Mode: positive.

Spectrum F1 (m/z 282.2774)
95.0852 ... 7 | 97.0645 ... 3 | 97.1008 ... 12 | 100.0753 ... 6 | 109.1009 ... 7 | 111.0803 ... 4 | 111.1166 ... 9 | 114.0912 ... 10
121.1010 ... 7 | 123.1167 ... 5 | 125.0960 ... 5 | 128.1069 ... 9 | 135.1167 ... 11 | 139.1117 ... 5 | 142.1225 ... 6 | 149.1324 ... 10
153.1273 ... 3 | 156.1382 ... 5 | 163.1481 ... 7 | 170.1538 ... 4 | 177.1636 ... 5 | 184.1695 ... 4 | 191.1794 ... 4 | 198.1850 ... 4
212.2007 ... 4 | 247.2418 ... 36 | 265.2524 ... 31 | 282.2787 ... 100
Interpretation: Tentatively the lipid FA 18:1 amide (C18H35NO, [M+H]+). Estimated probability 0.61. Observed at 4469 s.
Peaks: 95.0852 C7H11+; 97.0645 C6H9O+; 97.1008 C7H13+; 100.0753 C5H10NO+; 109.1009 C8H13+; 111.0803 C7H11O+; 111.1166 C8H15+; 114.0912 C6H12NO+; 121.1010 C9H13+; 123.1167 C9H15+; 125.0960 C8H13O+; 128.1069 C7H14NO+; 135.1167 C10H15+; 139.1117 C9H15O+; 142.1225 C8H16NO+; 149.1324 C11H17+; 153.1273 C10H17O+; 156.1382 C9H18NO+; 170.1538 C10H20NO+; 184.1695 C11H22NO+ loss of C7H14; 198.1850 C12H24NO+ loss of C6H12; 212.2007 C13H26NO+ loss of C5H10; 247.2418 C18H31+ loss of H2O + NH3; 265.2524 C18H33O+ loss of NH3; 282.2787 C18H36NO+ (precursor)

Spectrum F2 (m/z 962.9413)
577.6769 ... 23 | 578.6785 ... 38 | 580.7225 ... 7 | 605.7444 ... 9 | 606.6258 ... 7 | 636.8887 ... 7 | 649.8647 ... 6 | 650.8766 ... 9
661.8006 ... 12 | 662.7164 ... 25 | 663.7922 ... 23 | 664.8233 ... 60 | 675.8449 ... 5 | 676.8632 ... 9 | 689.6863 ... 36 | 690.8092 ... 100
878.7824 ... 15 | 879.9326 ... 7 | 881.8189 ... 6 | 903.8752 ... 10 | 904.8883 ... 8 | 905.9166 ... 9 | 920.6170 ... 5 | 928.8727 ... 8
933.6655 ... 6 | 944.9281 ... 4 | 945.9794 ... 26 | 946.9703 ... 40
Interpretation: Tentative composition C62H124NO5+. This scan alone may not settle the call. Observed at 4504 s.

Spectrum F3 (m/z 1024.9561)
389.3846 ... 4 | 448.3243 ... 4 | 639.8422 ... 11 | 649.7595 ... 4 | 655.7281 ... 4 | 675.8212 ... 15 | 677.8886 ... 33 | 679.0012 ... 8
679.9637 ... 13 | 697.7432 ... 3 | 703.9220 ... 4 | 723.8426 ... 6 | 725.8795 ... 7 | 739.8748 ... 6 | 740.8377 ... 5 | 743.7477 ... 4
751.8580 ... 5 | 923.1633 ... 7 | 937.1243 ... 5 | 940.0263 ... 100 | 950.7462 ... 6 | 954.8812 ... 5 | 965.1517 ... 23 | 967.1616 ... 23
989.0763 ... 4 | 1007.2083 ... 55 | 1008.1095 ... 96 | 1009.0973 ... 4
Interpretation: Tentative composition C67H126NO5+. This scan alone may not settle the call. Much of the strong signal is not assigned to this ion. Observed at 4472 s.

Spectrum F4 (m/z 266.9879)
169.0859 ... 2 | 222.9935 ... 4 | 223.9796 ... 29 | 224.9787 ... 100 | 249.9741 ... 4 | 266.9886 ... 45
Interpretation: Reads as inorganic or metal-containing ion. Estimated probability 0.80. Observed at 4502 s.

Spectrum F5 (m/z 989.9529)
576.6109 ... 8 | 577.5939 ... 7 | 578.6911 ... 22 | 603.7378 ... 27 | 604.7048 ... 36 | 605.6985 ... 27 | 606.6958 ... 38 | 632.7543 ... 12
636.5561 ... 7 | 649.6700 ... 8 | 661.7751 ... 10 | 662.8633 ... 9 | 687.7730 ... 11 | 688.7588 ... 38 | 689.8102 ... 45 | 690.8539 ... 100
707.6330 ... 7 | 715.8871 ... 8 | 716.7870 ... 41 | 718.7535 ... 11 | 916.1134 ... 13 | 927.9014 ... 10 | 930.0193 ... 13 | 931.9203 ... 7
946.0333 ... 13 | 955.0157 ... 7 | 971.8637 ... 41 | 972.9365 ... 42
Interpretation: Tentative composition C63H125N2O5+. Another ion of the same compound would help confirm this. Observed at 4487 s.

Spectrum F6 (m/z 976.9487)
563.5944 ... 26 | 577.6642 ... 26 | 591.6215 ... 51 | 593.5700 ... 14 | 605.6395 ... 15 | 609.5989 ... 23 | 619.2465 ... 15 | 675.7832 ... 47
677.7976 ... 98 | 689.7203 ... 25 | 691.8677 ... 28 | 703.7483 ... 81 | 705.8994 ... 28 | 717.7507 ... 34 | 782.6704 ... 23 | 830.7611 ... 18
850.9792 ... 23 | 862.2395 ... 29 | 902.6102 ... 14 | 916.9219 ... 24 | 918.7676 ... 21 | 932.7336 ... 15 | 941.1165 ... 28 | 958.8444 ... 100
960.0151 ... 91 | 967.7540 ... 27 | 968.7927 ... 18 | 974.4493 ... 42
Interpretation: Tentative composition C63H124NO5+. What was isolated is the M+2 isotope of that ion. Observed at 4479 s.

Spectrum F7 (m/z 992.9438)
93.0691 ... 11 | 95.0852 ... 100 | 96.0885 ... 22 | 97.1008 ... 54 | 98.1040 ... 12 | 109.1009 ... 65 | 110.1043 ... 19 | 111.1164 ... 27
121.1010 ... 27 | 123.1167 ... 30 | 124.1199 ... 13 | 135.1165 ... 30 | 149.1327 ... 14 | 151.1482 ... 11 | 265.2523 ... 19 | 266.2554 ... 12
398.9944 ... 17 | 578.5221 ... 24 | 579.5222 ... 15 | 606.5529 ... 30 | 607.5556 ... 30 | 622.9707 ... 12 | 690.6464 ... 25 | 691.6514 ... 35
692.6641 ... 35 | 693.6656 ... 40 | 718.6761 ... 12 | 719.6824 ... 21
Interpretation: Tentative composition C63H124NO6+. What was isolated is the M+2 isotope of that ion. Estimated probability 0.64. Observed at 4457 s.

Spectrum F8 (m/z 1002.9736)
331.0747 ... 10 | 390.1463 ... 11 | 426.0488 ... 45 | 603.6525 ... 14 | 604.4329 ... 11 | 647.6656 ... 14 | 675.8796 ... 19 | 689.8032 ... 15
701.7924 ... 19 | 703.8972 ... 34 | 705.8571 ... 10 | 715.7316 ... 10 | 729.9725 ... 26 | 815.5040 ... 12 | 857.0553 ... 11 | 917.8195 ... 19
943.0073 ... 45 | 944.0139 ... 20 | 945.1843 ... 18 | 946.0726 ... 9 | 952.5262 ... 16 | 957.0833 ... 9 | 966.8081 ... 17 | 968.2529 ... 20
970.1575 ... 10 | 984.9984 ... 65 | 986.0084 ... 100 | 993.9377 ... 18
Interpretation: Tentative composition C65H128NO5+. This scan alone may not settle the call. Observed at 4509 s.

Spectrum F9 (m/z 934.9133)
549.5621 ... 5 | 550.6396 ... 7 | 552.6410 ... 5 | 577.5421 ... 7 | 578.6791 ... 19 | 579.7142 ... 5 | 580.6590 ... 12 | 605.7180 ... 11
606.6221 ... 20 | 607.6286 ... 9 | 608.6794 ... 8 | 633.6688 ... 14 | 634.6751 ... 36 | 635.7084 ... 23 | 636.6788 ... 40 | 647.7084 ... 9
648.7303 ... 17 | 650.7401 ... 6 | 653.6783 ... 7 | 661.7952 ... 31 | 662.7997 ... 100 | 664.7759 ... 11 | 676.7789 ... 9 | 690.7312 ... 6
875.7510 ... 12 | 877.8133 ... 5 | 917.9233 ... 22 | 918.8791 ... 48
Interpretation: Tentative composition C60H120NO5+. This scan alone may not settle the call. Observed at 4463 s.

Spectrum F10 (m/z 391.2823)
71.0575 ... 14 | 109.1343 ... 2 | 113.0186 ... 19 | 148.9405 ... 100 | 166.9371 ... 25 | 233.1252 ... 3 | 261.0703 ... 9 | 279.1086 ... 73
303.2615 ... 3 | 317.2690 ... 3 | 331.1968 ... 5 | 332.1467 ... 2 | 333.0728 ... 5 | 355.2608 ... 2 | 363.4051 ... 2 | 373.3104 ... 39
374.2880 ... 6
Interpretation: Tentative composition C24H39O4+. This scan alone may not settle the call. Much of the strong signal is not assigned to this ion. Observed at 4474 s.

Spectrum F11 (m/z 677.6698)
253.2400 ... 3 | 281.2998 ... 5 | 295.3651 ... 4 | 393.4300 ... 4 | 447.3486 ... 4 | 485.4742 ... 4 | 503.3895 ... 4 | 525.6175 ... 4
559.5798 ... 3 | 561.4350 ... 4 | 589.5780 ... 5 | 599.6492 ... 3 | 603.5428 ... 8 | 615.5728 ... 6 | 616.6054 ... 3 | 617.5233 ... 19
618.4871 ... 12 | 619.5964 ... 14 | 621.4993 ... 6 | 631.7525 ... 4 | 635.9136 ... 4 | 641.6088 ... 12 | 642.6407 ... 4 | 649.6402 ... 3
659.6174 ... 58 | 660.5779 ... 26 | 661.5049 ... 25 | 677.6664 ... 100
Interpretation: Reads as inorganic or metal-containing ion. Estimated probability 0.65. Observed at 4496 s.

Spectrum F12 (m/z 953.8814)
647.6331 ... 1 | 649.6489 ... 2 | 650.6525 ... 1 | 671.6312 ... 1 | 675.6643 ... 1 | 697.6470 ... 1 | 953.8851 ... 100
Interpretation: Tentative composition C61H118NaO5+. Estimated probability 0.50. Observed at 4484 s.
Peaks: 649.6489 C43H85O3+; 697.6470 C45H86NaO3+; 953.8851 C61H118NaO5+ (precursor)

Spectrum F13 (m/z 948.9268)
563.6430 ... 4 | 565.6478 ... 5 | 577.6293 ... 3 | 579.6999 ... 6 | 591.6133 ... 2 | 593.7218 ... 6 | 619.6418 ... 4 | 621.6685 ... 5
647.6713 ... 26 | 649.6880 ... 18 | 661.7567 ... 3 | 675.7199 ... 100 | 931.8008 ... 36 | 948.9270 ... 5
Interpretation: Tentative composition C61H122NO5+. This scan alone may not settle the call. Observed at 4477 s.

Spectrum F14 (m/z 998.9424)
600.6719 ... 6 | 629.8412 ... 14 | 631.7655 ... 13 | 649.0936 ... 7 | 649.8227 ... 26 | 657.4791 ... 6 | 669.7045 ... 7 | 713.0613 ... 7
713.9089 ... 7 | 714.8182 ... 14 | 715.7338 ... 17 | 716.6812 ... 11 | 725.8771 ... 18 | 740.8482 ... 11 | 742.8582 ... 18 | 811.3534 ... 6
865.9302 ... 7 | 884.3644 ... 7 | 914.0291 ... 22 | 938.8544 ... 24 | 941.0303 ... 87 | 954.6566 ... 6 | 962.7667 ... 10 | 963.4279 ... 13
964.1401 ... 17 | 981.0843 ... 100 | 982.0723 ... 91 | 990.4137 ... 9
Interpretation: Composition C65H124NO5+; not identified further. This scan alone may not settle the call. Observed at 4466 s.

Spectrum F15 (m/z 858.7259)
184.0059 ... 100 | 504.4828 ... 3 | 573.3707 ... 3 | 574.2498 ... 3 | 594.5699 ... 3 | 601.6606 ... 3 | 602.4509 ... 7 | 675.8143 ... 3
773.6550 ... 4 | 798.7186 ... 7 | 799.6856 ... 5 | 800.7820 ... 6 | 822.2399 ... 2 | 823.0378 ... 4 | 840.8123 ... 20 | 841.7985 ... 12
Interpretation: Tentative composition C50H101NO7P+. This scan alone may not settle the call. Observed at 4512 s.

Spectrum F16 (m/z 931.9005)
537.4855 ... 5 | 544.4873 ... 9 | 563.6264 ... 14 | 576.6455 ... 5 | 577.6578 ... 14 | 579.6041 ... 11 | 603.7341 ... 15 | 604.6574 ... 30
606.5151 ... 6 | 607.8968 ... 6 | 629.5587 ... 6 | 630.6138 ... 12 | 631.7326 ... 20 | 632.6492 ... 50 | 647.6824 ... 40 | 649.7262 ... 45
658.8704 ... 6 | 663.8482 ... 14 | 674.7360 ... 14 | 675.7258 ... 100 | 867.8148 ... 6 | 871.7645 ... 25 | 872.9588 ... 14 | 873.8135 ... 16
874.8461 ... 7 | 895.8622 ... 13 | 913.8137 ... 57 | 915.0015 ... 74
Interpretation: Tentative composition C61H119O5+. This scan alone may not settle the call. Observed at 4495 s.

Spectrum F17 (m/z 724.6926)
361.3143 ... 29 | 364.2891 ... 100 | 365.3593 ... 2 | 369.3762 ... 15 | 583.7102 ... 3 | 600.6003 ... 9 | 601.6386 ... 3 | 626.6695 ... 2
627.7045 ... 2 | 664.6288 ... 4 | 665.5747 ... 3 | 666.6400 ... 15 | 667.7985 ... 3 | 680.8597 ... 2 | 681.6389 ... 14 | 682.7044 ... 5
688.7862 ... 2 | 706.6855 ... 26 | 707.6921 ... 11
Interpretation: Tentative composition C49H90NO2+. Much of the strong signal is not assigned to this ion. Observed at 4501 s.

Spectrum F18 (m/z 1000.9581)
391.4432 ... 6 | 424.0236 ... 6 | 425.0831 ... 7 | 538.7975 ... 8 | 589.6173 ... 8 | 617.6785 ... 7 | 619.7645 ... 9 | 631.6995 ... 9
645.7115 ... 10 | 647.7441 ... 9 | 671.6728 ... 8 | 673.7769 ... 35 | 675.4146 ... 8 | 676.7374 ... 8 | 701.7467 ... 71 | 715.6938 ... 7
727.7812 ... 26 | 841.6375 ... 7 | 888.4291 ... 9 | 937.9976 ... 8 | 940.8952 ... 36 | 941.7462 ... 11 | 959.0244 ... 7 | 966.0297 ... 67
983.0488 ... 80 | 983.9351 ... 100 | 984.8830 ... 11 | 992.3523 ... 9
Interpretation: Tentative composition C65H126NO5+. This scan alone may not settle the call. Observed at 4480 s.

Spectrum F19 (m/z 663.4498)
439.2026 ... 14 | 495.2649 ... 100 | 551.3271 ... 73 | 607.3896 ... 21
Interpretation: [M+H]+ of C42H63O4P; best candidate, uncertain: Tris(2,4-di-tert-butylphenyl)phosphate, CC(C)(C)c1ccc(OP(=O)(Oc2ccc(C(C)(C)C)cc2C(C)(C)C)Oc2ccc(C(C)(C)C)cc2C(C)(C)C)c(C(C)(C)C)c1. Likely class: Organic phosphoric acids and derivatives. Estimated probability 0.54. Observed at 4490 s.
Structure candidates for C42H63O4P [M+H]+, most likely first: Tris(2,4-di-tert-butylphenyl)phosphate, CC(C)(C)c1ccc(OP(=O)(Oc2ccc(C(C)(C)C)cc2C(C)(C)C)Oc2ccc(C(C)(C)C)cc2C(C)(C)C)c(C(C)(C)C)c1: 54%; tris(3,5-ditert-butylphenyl) phosphate, CC(C)(C)c1cc(OP(=O)(Oc2cc(C(C)(C)C)cc(C(C)(C)C)c2)Oc2cc(C(C)(C)C)cc(C(C)(C)C)c2)cc(C(C)(C)C)c1: 4%; something else: 42%
Peaks: 439.2026 C26H32O4P+; 495.2649 C30H40O4P+; 551.3271 C34H48O4P+; 607.3896 C38H56O4P+ loss of C4H8

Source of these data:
Source: Homo sapiens
Acquired on: LTQ Orbitrap Velos
Study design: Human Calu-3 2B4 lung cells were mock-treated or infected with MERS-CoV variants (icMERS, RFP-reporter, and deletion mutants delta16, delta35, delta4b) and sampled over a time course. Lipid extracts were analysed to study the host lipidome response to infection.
Run details: treatment: MERS-CoV delta4b mutant infection; material: Calu-3 2B4 cells; time: 3 hours; method: lipidomics, positive mode
Data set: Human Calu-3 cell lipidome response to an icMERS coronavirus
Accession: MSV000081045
